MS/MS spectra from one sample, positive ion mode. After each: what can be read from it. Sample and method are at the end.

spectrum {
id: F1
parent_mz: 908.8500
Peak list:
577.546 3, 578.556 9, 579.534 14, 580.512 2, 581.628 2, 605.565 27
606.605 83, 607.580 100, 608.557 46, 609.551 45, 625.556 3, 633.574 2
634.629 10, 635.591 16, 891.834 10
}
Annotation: Tentative composition C57H112NO6+. The selected precursor is its M+2 isotope peak. Eluted at 1756 s.

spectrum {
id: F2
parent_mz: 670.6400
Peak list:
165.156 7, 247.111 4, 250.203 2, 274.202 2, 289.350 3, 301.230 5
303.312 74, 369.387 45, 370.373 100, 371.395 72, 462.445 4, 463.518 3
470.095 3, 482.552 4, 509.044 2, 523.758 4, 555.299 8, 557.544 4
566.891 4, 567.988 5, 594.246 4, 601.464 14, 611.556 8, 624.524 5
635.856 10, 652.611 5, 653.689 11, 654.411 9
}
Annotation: Tentative composition C45H82NO2+. The selected precursor is its M+2 isotope peak. Eluted at 1747 s.

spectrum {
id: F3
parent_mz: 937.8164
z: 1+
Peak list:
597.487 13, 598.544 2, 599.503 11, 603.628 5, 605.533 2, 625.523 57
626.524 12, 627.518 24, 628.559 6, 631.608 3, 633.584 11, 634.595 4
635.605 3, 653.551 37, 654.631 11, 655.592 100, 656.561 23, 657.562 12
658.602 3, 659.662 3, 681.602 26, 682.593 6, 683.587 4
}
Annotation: Tentative composition C59H110NaO6+. This scan alone may not settle the call. Eluted at 1756 s.

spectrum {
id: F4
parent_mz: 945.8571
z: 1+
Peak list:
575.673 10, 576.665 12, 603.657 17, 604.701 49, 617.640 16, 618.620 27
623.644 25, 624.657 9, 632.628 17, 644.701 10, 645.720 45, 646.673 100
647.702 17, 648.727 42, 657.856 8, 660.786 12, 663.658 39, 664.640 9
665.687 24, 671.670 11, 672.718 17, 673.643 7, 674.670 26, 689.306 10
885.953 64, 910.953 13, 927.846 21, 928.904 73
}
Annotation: Tentative composition C59H113N2O6+. This ion alone may not settle the call. Eluted at 1728 s.

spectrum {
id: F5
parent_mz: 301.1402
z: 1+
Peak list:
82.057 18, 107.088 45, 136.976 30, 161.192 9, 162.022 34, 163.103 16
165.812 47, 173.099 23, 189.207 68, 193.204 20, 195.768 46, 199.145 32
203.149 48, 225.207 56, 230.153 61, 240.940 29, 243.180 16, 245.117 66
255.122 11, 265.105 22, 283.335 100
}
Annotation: Tentative composition C16H22NaO4+. This scan alone may not settle the call. Much of the strong signal is not assigned to this ion. Eluted at 1760 s.

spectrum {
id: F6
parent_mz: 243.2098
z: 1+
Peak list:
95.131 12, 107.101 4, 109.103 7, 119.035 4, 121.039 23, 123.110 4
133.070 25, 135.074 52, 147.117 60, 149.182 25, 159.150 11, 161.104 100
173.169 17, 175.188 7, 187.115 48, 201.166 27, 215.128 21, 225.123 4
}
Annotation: Ion formula C18H27+; adduct and structure open. This scan alone may not settle the call. Much of the strong signal is not assigned to this ion. Eluted at 1749 s.

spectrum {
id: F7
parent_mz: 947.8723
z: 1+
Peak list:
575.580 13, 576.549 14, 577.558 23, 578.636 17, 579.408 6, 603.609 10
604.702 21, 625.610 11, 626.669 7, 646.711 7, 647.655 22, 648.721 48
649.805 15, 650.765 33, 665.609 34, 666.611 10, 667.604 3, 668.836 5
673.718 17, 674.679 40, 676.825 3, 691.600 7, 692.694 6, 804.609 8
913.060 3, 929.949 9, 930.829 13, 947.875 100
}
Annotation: Tentative composition C59H115N2O6+. This ion alone may not settle the call. Eluted at 1756 s.

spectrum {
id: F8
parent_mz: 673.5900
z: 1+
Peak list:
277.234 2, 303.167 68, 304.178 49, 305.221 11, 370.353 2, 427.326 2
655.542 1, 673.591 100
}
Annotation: Tentative composition C45H78NaO2+. This scan alone may not settle the call. Eluted at 1730 s.

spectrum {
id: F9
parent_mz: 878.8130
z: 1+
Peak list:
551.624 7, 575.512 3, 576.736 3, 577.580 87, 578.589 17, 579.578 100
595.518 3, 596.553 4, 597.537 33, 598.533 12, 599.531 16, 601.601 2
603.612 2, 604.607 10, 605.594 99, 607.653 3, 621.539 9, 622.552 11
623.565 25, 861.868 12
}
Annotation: Tentative composition C55H108NO6+. This scan alone may not settle the call. Eluted at 1740 s.

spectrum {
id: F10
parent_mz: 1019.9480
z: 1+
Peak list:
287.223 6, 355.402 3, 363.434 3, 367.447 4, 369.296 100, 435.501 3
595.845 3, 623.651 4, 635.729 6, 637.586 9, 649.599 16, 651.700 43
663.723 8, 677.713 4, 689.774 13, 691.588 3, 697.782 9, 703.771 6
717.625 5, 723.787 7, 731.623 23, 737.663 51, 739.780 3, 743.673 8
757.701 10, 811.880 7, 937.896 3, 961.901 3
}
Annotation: Tentative composition C72H123O2+. This scan alone may not settle the call. Much of the strong signal is not assigned to this ion. Eluted at 1754 s.

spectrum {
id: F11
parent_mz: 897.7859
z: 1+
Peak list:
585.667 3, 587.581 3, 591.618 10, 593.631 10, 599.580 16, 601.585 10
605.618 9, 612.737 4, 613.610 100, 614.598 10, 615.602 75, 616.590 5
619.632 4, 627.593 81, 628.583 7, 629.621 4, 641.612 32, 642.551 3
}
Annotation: Tentative composition C56H106NaO6+. This scan alone may not settle the call. Eluted at 1734 s.

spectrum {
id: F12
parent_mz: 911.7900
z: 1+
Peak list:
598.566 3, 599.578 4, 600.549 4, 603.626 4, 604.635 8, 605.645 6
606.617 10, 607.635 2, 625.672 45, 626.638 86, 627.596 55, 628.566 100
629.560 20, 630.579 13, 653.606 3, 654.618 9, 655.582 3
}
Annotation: Tentative composition C57H106NaO6+. The selected precursor is its M+2 isotope peak. Eluted at 1724 s.

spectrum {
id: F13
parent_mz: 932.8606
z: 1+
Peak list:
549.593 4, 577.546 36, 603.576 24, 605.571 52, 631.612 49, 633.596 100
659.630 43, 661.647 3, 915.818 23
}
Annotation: Tentative composition C59H114NO6+. Eluted at 1750 s.

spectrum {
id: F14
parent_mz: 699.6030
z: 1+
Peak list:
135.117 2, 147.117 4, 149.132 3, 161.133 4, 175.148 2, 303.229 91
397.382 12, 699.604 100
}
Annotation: [M+Na]+ of C47H80O2; probably SE 29:1/18:2, CCCCCC=CCC=CCCCCCCCC(=O)OC1CCC2(C)C(=CCC3C2CCC2(C)C(C(C)CCC(CC)C(C)C)CCC32)C1 or a near isomer. Class: Steroids and steroid derivatives. Eluted at 1735 s.
Chance of each structure for C47H80O2 [M+Na]+: SE 29:1/18:2, CCCCCC=CCC=CCCCCCCCC(=O)OC1CCC2(C)C(=CCC3C2CCC2(C)C(C(C)CCC(CC)C(C)C)CCC32)C1 0.79; something else 0.21
Peaks: 147.117: C11H15+; 161.133: C12H17+; 303.229: C18H32NaO2+; 397.382: C29H49+; 699.604: precursor

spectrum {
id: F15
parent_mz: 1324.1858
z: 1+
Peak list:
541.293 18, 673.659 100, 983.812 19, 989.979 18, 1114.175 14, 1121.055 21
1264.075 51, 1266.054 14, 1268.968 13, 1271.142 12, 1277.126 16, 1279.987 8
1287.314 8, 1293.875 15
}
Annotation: Ion formula C90H156NaO4+; adduct and structure open. This ion alone may not settle the call. Eluted at 1755 s.

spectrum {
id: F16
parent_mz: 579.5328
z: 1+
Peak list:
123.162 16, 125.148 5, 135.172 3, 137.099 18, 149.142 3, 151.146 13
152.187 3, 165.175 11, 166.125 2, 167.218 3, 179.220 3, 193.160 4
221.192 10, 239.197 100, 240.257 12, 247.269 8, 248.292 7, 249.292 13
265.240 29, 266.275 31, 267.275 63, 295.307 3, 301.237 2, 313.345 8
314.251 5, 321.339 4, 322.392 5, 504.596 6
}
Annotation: Ion formula C37H71O4+; adduct and structure open. This scan alone may not settle the call. Eluted at 1722 s.

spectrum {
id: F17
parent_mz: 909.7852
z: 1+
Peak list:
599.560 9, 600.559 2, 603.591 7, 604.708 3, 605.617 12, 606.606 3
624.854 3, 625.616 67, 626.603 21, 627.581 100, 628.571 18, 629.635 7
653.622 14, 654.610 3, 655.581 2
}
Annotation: Ion formula C57H106NaO6+; adduct and structure open. This scan alone may not settle the call. Eluted at 1736 s.

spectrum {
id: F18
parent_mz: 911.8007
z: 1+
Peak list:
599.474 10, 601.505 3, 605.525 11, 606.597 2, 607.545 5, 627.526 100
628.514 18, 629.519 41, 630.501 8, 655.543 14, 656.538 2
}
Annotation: Ion formula C57H108NaO6+; adduct and structure open. This scan alone may not settle the call. Much of the strong signal is not assigned to this ion. Eluted at 1753 s.

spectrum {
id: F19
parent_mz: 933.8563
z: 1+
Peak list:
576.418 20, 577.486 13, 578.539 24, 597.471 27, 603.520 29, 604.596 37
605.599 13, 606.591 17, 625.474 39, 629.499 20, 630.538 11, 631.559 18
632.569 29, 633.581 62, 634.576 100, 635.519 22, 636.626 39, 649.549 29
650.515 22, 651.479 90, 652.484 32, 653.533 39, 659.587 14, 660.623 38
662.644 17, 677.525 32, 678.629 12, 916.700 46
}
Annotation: Tentative composition C58H113N2O6+. This scan alone may not settle the call. Eluted at 1738 s.

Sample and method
Acquired on: LTQ Velos ETD
Run type: pooled QC
Method: LC-MS/MS lipidomics, positive mode
Study: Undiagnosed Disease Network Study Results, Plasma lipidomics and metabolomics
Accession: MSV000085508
